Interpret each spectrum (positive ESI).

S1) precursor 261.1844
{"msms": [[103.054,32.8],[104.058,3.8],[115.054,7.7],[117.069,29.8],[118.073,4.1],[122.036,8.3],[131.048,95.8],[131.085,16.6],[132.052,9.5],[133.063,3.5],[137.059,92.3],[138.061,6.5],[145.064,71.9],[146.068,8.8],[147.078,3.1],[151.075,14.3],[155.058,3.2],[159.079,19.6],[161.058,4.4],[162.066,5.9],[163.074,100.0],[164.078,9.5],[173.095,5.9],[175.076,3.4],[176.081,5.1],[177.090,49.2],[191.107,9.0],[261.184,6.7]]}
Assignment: [M+H-H2O]+ of C17H26O3; a weak lead is Paradol, CCCCCCCC(=O)CCc1ccc(O)c(OC)c1 or something close to it. Likely class: Phenols. Confidence 0.52. Retention time: 6.2 min.
Peaks:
  m/z 261.184 C17H25O2+ precursor
  m/z 191.107 C12H15O2+ loss of C5H10
  m/z 177.090 C11H13O2+ loss of C6H12
  m/z 173.095 C12H13O+ loss of C5H12O
  m/z 163.074 C10H11O2+ loss of C7H14
  m/z 161.058 C10H9O2+
  m/z 159.079 C11H11O+
  m/z 151.075 C9H11O2+
  m/z 145.064 C10H9O+
  m/z 131.085 C10H11+
  m/z 131.048 C9H7O+
  m/z 117.069 C9H9+
  m/z 115.054 C9H7+
  m/z 103.054 C8H7+
Structure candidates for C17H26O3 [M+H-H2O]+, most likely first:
  Paradol, CCCCCCCC(=O)CCc1ccc(O)c(OC)c1, p=0.39
  other, p=0.61

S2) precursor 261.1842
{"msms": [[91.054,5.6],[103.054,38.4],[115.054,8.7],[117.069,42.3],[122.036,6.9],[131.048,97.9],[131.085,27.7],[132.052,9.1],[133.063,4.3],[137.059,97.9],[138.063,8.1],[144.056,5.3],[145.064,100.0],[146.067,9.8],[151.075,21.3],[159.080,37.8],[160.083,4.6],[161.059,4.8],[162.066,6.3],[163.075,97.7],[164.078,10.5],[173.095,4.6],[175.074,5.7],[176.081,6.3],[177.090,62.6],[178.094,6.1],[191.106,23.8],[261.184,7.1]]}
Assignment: [M+H-H2O]+ of C17H26O3; a weak lead is Paradol, CCCCCCCC(=O)CCc1ccc(O)c(OC)c1 or something close to it. Likely class: Phenols. Confidence 0.52. Retention time: 7.1 min.
Peaks:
  m/z 261.184 C17H25O2+ precursor
  m/z 191.106 C12H15O2+ loss of C5H10
  m/z 177.090 C11H13O2+ loss of C6H12
  m/z 175.074 C11H11O2+ loss of C6H14
  m/z 173.095 C12H13O+ loss of C5H12O
  m/z 163.075 C10H11O2+ loss of C7H14
  m/z 161.059 C10H9O2+
  m/z 159.080 C11H11O+
  m/z 151.075 C9H11O2+
  m/z 145.064 C10H9O+
  m/z 133.063 C9H9O+
  m/z 131.085 C10H11+
  m/z 131.048 C9H7O+
  m/z 117.069 C9H9+
  m/z 115.054 C9H7+
  m/z 103.054 C8H7+
  m/z 91.054 C7H7+
Structure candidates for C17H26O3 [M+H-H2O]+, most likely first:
  Paradol, CCCCCCCC(=O)CCc1ccc(O)c(OC)c1, p=0.39
  other, p=0.61

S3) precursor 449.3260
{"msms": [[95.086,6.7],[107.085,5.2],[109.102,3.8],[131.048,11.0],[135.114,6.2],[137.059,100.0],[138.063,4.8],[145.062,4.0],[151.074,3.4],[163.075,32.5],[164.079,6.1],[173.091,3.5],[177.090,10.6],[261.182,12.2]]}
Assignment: Ion formula probably C27H45O5+. Confidence 0.58. Retention time: 7.9 min.
Peaks:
  m/z 261.182 C17H25O2+
  m/z 177.090 C11H13O2+
  m/z 163.075 C10H11O2+
  m/z 131.048 C9H7O+
  m/z 107.085 C8H11+
  m/z 95.086 C7H11+

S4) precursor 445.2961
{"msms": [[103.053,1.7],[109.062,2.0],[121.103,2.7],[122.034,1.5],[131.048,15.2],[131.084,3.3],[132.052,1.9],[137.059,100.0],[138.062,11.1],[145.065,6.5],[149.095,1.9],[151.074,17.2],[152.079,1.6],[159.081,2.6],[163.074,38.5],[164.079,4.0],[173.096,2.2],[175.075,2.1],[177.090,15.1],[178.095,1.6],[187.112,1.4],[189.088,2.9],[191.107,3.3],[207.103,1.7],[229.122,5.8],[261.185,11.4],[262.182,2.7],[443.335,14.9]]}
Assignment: Ion formula probably C27H41O5+. Confidence 0.66. Retention time: 8.1 min.
Peaks:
  m/z 261.185 C17H25O2+
  m/z 229.122 C15H17O2+
  m/z 177.090 C11H13O2+
  m/z 163.074 C10H11O2+
  m/z 151.074 C9H11O2+
  m/z 145.065 C10H9O+
  m/z 131.048 C9H7O+

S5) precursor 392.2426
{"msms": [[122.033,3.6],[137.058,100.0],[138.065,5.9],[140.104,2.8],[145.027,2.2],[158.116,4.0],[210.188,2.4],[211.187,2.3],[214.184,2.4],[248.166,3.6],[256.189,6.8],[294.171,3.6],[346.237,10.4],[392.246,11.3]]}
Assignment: Likely formula C22H33NO5 ([M+H]+, ion C22H34NO5+). Confidence 0.82. Retention time: 6.4 min.
Peaks:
  m/z 392.246 C22H34NO5+ precursor
  m/z 346.237 C21H32NO3+ loss of CH2O2
  m/z 256.189 C14H26NO3+

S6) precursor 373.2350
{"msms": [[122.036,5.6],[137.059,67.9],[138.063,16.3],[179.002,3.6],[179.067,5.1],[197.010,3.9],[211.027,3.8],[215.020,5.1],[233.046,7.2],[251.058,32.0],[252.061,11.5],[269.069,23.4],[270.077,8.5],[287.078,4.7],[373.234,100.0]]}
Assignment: [M+Na]+ of C21H34O4; probably 10-Gingerol, CCCCCCCCCC(O)CC(=O)CCc1ccc(O)c(OC)c1 or a near isomer. Retention time: 7.3 min.

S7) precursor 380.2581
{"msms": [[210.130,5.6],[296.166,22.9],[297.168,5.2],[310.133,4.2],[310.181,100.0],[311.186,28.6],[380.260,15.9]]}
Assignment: Ion formula probably C25H34NO2+. Confidence 0.78. Retention time: 6.5 min.
Peaks:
  m/z 380.260 C25H34NO2+ precursor
  m/z 310.181 C20H24NO2+ loss of C5H10

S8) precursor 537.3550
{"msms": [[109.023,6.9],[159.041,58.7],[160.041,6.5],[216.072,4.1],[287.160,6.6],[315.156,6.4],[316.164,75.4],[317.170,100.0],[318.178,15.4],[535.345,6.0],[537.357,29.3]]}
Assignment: Likely formula C32H50O5 ([M+Na]+, ion C32H50NaO5+). Confidence 0.70. Retention time: 8.5 min.
Peaks:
  m/z 537.357 C32H50NaO5+ precursor
  m/z 159.041 C8H8NaO2+

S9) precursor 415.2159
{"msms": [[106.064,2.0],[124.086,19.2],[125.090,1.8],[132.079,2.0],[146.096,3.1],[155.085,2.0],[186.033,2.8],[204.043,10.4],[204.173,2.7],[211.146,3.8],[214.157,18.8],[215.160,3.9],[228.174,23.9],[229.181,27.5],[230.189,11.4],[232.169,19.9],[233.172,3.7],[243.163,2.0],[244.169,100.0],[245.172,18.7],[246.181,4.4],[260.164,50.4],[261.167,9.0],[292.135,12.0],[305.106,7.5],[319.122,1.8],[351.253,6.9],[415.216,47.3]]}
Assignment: Ion formula probably C22H31N4O2S+. Confidence 0.64. Retention time: 7.0 min.
Peaks:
  m/z 415.216 C22H31N4O2S+ precursor
  m/z 351.253 C22H31N4+ loss of O2S
  m/z 305.106 C14H17N4O2S+
  m/z 292.135 C16H22NO2S+
  m/z 260.164 C16H22NO2+
  m/z 244.169 C16H22NO+
  m/z 232.169 C15H22NO+
  m/z 230.189 C16H24N+
  m/z 228.174 C16H22N+
  m/z 214.157 C15H20N+
  m/z 124.086 C6H10N3+

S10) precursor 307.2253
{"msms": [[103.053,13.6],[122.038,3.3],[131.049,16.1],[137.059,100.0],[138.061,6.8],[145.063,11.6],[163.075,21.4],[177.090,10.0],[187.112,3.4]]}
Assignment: Likely formula C19H30O3 ([M+H]+, ion C19H31O3+). Confidence 0.71. Retention time: 6.4 min.
Peaks:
  m/z 177.090 C11H13O2+
  m/z 163.075 C10H11O2+
  m/z 145.063 C10H9O+
  m/z 131.049 C9H7O+
  m/z 103.053 C8H7+

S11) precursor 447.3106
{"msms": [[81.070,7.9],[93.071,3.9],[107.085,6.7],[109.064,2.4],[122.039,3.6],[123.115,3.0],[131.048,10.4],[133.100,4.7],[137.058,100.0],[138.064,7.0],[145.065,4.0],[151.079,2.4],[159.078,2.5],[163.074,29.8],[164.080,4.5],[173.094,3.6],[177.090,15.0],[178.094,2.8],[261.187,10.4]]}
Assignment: Ion formula probably C27H43O5+. Confidence 0.82. Retention time: 7.8 min.
Peaks:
  m/z 177.090 C11H13O2+
  m/z 163.074 C10H11O2+
  m/z 133.100 C10H13+
  m/z 131.048 C9H7O+
  m/z 107.085 C8H11+
  m/z 81.070 C6H9+

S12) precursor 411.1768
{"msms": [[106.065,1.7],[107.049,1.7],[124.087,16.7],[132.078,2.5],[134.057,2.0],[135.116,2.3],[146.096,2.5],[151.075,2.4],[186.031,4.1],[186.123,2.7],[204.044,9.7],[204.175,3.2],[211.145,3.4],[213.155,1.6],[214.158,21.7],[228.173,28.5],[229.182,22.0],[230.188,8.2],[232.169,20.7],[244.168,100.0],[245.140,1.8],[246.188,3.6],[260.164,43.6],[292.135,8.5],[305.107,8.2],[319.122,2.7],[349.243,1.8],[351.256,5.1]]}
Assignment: Formula candidates: C20H31N2O3S2+ (score 0.11, explains 97%); C19H27N2O8+ (score 0.09, explains 90%). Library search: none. Retention time: 7.0 min.

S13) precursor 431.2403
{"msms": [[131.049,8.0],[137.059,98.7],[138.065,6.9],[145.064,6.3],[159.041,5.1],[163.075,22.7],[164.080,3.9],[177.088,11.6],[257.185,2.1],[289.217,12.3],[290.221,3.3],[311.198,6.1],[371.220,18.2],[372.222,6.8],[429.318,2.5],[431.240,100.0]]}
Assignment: [M+Na]+ of C23H36O6; probably CCCCCCCC(CC(CCc1ccc(O)c(OC)c1)OC(C)=O)OC(C)=O or a near isomer. Likely class: Fatty Acyls. Confidence 0.71. Retention time: 7.8 min.
Peaks:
  m/z 431.240 C23H36NaO6+ precursor
  m/z 289.217 C19H29O2+
  m/z 177.088 C9H14NaO2+
  m/z 163.075 C10H11O2+
  m/z 159.041 C8H8NaO2+
  m/z 145.064 C10H9O+
  m/z 131.049 C9H7O+
Structure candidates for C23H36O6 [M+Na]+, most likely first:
  CCCCCCCC(CC(CCc1ccc(O)c(OC)c1)OC(C)=O)OC(C)=O, p=0.71
  other, p=0.29

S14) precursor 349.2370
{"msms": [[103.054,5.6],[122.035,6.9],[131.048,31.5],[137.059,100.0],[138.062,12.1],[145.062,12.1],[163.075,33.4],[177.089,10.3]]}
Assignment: Ion formula probably C21H33O4+. Confidence 0.65. Retention time: 7.8 min.
Peaks:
  m/z 177.089 C11H13O2+
  m/z 163.075 C10H11O2+
  m/z 131.048 C9H7O+
  m/z 103.054 C8H7+
Structure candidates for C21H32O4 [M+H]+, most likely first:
  [10]-Gingerdione, CCCCCCCCCC(=O)CC(=O)CCc1ccc(O)c(OC)c1, p=0.30
  6-hydroxy-1-(4-hydroxy-3-methoxyphenyl)tetradec-4-en-3-one, CCCCCCCCC(O)C=CC(=O)CCc1ccc(O)c(OC)c1, p=0.10
  other, p=0.60

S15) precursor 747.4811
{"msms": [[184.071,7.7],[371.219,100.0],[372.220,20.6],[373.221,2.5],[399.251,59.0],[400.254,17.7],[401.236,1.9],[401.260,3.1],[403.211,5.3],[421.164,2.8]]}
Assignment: Formula candidates: C39H72O11P+ (score 0.11, explains 100%). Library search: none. Retention time: 7.6 min.

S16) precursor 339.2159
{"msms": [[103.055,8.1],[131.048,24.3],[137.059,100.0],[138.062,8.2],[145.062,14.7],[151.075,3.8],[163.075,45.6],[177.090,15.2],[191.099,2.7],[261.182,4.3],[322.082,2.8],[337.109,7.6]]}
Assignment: [M+H]+ of C19H30O5; a weak lead is CCCCCC(CC(O)CCc1ccc(O)c(OC)c1)OC(C)=O or something close to it. Confidence 0.52. Retention time: 6.3 min.
Peaks:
  m/z 261.182 C17H25O2+ loss of C2H6O3
  m/z 177.090 C11H13O2+
  m/z 163.075 C10H11O2+
  m/z 131.048 C9H7O+
  m/z 103.055 C8H7+
Structure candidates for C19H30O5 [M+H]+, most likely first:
  [6]-Gingerdiol 3-monoacetate, CCCCCC(O)CC(CCc1ccc(O)c(OC)c1)OC(C)=O, p=0.08
  CCCCCC(CC(O)CCc1ccc(O)c(OC)c1)OC(C)=O, p=0.06
  other, p=0.86

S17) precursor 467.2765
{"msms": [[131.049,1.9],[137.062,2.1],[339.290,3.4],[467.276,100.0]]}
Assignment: Ion formula probably C27H40NaO5+. Another ion of the same compound would help confirm this. Retention time: 8.1 min.

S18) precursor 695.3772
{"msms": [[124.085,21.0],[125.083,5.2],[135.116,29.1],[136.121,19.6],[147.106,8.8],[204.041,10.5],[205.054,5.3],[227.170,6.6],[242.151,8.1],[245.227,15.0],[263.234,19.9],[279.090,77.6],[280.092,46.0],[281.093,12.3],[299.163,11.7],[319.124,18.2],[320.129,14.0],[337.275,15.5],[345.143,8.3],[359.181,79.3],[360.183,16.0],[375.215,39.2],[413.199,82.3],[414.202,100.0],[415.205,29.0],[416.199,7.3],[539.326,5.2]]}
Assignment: [2M+Na]+ of C19H28O5; a weak lead is [6]-Gingerol monoacetate, CCCCCC(CC(=O)CCc1ccc(O)c(OC)c1)OC(C)=O or something close to it. Another ion of the same compound would help confirm this. Confidence 0.51. Retention time: 6.6 min.
Peaks:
  m/z 345.143 C21H22NaO3+
  m/z 337.275 C21H37O3+
  m/z 299.163 C19H23O3+
  m/z 245.227 C18H29+
  m/z 135.116 C10H15+

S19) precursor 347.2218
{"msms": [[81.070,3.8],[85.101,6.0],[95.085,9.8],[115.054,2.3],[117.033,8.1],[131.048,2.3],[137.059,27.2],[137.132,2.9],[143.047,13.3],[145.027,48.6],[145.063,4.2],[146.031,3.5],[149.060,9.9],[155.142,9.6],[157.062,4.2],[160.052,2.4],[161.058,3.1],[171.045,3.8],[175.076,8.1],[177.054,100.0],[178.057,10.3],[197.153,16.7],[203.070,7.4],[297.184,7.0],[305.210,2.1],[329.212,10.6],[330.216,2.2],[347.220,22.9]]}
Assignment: [M+H]+ of C21H30O4, probably CCCCCCCCCC(=O)C=C(O)C=Cc1ccc(O)c(OC)c1. Confidence 0.74. Retention time: 8.5 min.
Peaks:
  m/z 347.220 C21H31O4+ precursor
  m/z 329.212 C21H29O3+ loss of H2O
  m/z 297.184 C20H25O2+ loss of CH6O2
  m/z 203.070 C12H11O3+
  m/z 197.153 C12H21O2+
  m/z 177.054 C10H9O3+
  m/z 175.076 C11H11O2+
  m/z 155.142 C10H19O+
  m/z 149.060 C9H9O2+
  m/z 145.063 C10H9O+
  m/z 145.027 C9H5O2+
  m/z 143.047 C10H7O+
  m/z 117.033 C8H5O+
  m/z 95.085 C7H11+
  m/z 85.101 C6H13+
Structure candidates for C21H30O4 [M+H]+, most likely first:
  CCCCCCCCCC(=O)C=C(O)C=Cc1ccc(O)c(OC)c1, p=0.74
  other, p=0.26

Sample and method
Source given for the study: food metagenome
Instrument: maXis
Material: food and beverage
Method: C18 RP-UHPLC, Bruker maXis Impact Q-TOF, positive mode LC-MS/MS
Extract: ethanol
Project: Global Foodomics dataset 3500
Tags: food
